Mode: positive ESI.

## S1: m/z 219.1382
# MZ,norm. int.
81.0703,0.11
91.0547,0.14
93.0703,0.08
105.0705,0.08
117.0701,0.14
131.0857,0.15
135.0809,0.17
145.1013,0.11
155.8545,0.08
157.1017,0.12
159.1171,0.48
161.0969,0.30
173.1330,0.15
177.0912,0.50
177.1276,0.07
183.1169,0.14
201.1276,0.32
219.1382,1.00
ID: Neutral losses: H2O to 201.1276, C3H6 to 177.0912, CH2O2 to 173.1330, C2H4O2 to 159.1171. By mass alone: 173.1330 C13H17+, 159.1171 C12H15+, 157.1017 C12H13+, 145.1013 C11H13+, 135.0809 C9H11O+, 131.0857 C10H11+, 117.0701 C9H9+, 105.0705 C8H9+, 93.0703 C7H9+, 91.0547 C7H7+, 81.0703 C6H9+. tR 3.2 min.

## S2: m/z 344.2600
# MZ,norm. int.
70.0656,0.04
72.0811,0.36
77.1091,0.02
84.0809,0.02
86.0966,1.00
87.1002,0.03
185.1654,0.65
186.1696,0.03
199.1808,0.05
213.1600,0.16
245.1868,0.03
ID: By mass alone: 86.0966 C5H12N+, 72.0811 C4H10N+. tR 2.8 min.

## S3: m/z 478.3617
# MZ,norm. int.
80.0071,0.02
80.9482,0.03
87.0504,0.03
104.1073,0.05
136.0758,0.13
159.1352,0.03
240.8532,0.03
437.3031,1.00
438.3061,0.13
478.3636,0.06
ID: By mass alone: 136.0758 C8H10NO+, 104.1073 C5H14NO+. tR 6.9 min.

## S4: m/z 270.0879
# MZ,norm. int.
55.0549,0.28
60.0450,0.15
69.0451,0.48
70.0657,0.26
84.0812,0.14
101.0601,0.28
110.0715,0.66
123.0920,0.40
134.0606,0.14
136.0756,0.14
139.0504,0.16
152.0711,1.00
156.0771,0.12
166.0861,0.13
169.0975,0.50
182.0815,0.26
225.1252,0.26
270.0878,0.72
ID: By mass alone: 152.0711 C8H10NO2+, 136.0756 C8H10NO+, 101.0601 C5H9O2+, 84.0812 C5H10N+, 70.0657 C4H8N+, 69.0451 C3H5N2+, 60.0450 C2H6NO+, 55.0549 C4H7+. tR 0.5 min.

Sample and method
Sample origin: Rattus norvegicus
Acquired on: Q Exactive
Preparation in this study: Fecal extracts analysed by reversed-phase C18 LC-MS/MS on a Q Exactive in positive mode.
Material: feces
Treatment: control diet
Setting: normal light-dark cycle
Project: ONR Primary - Rat - fecal
Tags: ONR, Stool, metabolomics, sleep, GNPS
